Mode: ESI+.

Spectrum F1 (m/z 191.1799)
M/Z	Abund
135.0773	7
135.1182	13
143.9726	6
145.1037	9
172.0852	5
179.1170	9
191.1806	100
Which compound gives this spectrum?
Ion formula probably C14H23+. tR 9.2 min.

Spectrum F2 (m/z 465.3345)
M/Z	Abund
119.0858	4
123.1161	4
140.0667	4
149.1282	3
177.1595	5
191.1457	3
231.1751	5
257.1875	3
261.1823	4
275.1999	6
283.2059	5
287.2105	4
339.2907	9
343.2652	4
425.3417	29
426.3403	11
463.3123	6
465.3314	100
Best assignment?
Likely formula C29H46O3 ([M+Na]+, ion C29H46NaO3+). This ion alone may not settle the call. (p = 0.81). tR 8.9 min.
Peak formulas, by exact mass: 465.3314 C29H46NaO3+ precursor; 343.2652 C23H35O2+; 339.2907 C21H39O3+; 283.2059 C20H27O+; 261.1823 C15H26NaO2+; 257.1875 C16H26NaO+; 231.1751 C16H23O+; 123.1161 C9H15+; 119.0858 C9H11+

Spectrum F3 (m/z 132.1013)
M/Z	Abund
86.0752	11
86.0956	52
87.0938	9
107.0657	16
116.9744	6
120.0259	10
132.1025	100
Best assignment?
[M+H]+ of C6H13NO2; a weak lead is Leucine, CC(C)CC(N)C(=O)O or something close to it. Class: Carboxylic acids and derivatives. This scan alone may not settle the call. (p = 0.51). tR 8.9 min.
Peak formulas, by exact mass: 132.1025 C6H14NO2+ precursor; 86.0956 C5H12N+ (loss of CH2O2)
Chance of each structure for C6H13NO2 [M+H]+: 0.51 Leucine, CC(C)CC(N)C(=O)O; 0.07 Isoleucine, CCC(C)C(N)C(=O)O; 0.42 other

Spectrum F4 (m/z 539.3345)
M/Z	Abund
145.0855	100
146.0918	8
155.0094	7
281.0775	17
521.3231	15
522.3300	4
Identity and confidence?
Ion formula probably C26H52O9P+. tR 9.2 min.
Peak formulas, by exact mass: 521.3231 C26H50O8P+ (loss of H2O); 281.0775 C10H18O7P+; 155.0094 C3H8O5P+; 145.0855 C7H13O3+

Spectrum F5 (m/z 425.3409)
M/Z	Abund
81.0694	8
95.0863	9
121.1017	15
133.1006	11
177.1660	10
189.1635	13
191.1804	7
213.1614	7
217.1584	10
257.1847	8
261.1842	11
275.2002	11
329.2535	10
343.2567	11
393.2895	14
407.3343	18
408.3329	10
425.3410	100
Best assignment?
Ion formula probably C29H45O2+. (p = 0.87). tR 8.9 min.
Peak formulas, by exact mass: 425.3410 C29H45O2+ precursor; 407.3343 C29H43O+ (loss of H2O); 275.2002 C18H27O2+; 261.1842 C17H25O2+; 217.1584 C15H21O+; 191.1804 C14H23+; 189.1635 C14H21+; 133.1006 C10H13+; 121.1017 C9H13+; 95.0863 C7H11+; 81.0694 C6H9+

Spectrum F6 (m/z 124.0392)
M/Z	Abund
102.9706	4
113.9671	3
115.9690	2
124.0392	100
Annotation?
Ion formula probably C6H6NO2+. tR 8.8 min.

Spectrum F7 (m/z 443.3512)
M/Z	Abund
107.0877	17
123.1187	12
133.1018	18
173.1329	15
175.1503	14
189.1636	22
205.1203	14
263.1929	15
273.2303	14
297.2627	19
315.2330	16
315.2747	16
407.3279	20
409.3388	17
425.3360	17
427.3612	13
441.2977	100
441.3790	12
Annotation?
Precursor loses 2 H2O to 407.3279. Small ions: 173.1329 C13H17+, 133.1018 C10H13+. Formula: undetermined. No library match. tR 8.7 min.

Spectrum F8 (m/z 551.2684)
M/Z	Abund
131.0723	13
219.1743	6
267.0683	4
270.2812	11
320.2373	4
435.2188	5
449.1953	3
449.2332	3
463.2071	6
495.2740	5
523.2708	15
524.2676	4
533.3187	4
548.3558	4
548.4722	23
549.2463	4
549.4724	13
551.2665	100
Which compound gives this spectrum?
Precursor loses CO to 523.2708. Formula: undetermined. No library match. tR 9.2 min.

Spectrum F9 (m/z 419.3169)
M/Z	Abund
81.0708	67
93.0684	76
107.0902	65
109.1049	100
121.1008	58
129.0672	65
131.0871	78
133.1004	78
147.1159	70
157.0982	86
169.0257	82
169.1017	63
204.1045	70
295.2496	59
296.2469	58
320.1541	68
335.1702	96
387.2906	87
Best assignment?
Ion formula probably C26H43O4+. Much of the strong signal is not assigned to this ion. tR 8.7 min.

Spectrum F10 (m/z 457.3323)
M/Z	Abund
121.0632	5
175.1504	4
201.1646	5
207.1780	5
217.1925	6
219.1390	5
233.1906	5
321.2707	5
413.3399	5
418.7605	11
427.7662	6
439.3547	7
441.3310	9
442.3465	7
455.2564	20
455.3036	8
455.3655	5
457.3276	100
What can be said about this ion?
Precursor loses CO2 to 413.3399. Formula: undetermined. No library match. tR 8.6 min.

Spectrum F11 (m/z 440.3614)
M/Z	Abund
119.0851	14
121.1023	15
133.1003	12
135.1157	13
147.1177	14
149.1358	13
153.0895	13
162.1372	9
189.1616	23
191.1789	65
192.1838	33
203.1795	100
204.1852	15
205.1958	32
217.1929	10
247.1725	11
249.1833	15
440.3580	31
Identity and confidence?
Small ions: 147.1177 C11H15+, 121.1023 C9H13+. Formula: undetermined. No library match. tR 9.3 min.

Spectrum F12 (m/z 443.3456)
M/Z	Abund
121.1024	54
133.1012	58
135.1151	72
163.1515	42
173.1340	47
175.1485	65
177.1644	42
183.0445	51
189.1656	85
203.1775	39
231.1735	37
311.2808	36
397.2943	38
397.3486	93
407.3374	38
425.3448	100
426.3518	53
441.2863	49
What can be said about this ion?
Small ions: 133.1012 C10H13+, 121.1024 C9H13+. Formula: undetermined. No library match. tR 8.8 min.

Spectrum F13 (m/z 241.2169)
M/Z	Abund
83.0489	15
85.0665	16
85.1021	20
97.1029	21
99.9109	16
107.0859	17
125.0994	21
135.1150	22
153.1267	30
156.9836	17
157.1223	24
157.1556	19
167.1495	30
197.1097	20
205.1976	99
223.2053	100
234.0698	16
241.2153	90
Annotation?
Composition C15H29O2+; not identified further. tR 9.0 min.

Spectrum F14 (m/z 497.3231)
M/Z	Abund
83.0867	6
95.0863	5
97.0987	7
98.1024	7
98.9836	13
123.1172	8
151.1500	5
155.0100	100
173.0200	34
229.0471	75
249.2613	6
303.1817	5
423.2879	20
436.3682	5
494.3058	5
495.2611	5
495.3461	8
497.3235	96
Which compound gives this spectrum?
Probably LPG O-18:1, C24H49O8P, as [M+H]+. (p = 0.87). tR 9.0 min.
Peak formulas, by exact mass: 497.3235 C24H50O8P+ precursor; 423.2879 C21H44O6P+ (loss of C3H6O2); 229.0471 C6H14O7P+; 173.0200 C3H10O6P+; 155.0100 C3H8O5P+; 123.1172 C9H15+; 98.9836 H4O4P+; 95.0863 C7H11+; 83.0867 C6H11+

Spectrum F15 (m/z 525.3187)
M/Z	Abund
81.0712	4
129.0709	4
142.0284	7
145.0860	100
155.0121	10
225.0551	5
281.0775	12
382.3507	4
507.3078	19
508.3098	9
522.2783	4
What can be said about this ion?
Ion formula probably C25H50O9P+. This scan alone may not settle the call. (p = 0.68). tR 8.6 min.
Peak formulas, by exact mass: 507.3078 C25H48O8P+ (loss of H2O); 281.0775 C10H18O7P+; 145.0860 C7H13O3+; 129.0709 C10H9+; 81.0712 C6H9+

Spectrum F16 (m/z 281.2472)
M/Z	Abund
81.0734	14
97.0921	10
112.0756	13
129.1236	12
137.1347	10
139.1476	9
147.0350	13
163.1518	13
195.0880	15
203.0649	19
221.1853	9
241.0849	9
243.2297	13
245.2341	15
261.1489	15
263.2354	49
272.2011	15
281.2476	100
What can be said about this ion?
Likely formula C18H32O2 ([M+H]+, ion C18H33O2+). tR 8.8 min.

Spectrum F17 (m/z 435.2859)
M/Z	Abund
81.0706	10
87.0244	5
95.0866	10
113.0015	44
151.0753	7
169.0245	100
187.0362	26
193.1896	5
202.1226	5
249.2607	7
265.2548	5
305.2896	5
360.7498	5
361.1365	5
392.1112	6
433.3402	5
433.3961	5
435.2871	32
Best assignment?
Small ions: 95.0866 C7H11+, 81.0706 C6H9+. Formula: undetermined. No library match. tR 9.1 min.

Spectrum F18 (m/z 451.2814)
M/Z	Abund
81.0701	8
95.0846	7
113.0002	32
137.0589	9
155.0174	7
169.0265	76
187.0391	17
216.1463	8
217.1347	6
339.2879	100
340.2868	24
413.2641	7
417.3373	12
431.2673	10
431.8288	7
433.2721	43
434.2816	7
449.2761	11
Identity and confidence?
Likely formula C22H43O7P ([M+H]+, ion C22H44O7P+). (p = 0.75). tR 8.6 min.
Peak formulas, by exact mass: 433.2721 C22H42O6P+ (loss of H2O); 413.2641 C19H42O7P+ (loss of C3H2); 339.2879 C21H39O3+; 169.0265 C4H10O5P+; 137.0589 C8H9O2+; 113.0002 CH6O4P+; 95.0846 C7H11+; 81.0701 C6H9+
Chance of each structure for C22H43O7P [M+H]+: 0.30 CCCCCCCCC=CCCCCCCCC(=O)OCC(O)COP(=O)(O)OC; 0.26 CCCCCCCCC=CCCCCCCCC(=O)OC(CO)COP(=O)(O)OC; 0.09 CCCCCCCCC=CCCCCCCCC(=O)OCC(O)COCP(=O)(O)O; 0.35 other

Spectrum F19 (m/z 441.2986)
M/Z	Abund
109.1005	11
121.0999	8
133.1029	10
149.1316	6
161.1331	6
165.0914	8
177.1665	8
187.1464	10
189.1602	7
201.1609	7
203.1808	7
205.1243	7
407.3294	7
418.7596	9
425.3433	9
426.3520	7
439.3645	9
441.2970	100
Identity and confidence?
Ion formula probably C26H42NaO4+. This ion alone may not settle the call. tR 8.7 min.

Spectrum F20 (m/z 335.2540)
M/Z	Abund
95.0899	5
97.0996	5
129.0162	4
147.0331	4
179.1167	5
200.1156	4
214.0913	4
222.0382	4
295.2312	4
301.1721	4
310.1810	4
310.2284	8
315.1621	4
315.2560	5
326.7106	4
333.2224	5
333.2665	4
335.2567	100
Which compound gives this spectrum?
Composition C19H36NaO3+; not identified further. This ion alone may not settle the call. tR 8.8 min.

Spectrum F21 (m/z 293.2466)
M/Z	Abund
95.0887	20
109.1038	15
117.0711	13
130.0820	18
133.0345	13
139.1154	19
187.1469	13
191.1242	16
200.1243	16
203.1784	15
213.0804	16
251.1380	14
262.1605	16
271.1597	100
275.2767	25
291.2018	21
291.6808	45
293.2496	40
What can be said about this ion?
Composition C19H33O2+; not identified further. This scan alone may not settle the call. Much of the strong signal is not assigned to this ion. tR 8.7 min.

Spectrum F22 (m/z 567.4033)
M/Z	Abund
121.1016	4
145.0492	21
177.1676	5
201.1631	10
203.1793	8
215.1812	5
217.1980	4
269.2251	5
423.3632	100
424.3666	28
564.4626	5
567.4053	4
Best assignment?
Ion formula probably C36H55O5+. Class: Prenol lipids. (p = 0.88). tR 9.0 min.
Peak formulas, by exact mass: 567.4053 C36H55O5+ precursor; 423.3632 C30H47O+; 269.2251 C20H29+; 215.1812 C16H23+; 203.1793 C15H23+; 201.1631 C15H21+; 145.0492 C6H9O4+; 121.1016 C9H13+
Chance of each structure for C36H56O6 [M+H-H2O]+: 0.14 CC1=C(O)C(=O)CC(OC2CC(C)(C)CC3C4=CCC5C6(C)CCC(O)C(C)(CO)C6CCC5(C)C4(C)CCC23C)O1; 0.86 other

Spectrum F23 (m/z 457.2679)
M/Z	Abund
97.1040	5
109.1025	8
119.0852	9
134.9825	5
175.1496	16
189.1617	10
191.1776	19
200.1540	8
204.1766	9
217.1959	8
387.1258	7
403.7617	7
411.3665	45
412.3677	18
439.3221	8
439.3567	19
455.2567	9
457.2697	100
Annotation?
Small ions: 119.0852 C9H11+, 109.1025 C8H13+. Formula: undetermined. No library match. tR 9.2 min.

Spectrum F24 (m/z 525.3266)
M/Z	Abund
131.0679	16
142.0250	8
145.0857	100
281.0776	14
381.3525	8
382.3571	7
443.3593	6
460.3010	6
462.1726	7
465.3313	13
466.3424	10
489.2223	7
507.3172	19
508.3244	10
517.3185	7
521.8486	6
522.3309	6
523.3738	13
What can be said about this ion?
Precursor loses H2O to 507.3172. Formula: undetermined. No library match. tR 8.7 min.

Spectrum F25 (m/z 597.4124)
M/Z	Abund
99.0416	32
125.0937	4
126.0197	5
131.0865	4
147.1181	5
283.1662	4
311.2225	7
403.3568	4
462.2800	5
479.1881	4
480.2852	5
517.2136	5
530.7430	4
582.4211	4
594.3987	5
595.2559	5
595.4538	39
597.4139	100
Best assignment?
Small ions: 147.1181 C11H15+, 131.0865 C10H11+, 126.0197 C5H4NO3+. Formula: undetermined. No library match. tR 8.7 min.

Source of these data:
Organism or sample type: Mus musculus
Instrument: Bruker impact HD (Q-TOF)
Sample: material: cecum; time: embryonic day 17.5
Data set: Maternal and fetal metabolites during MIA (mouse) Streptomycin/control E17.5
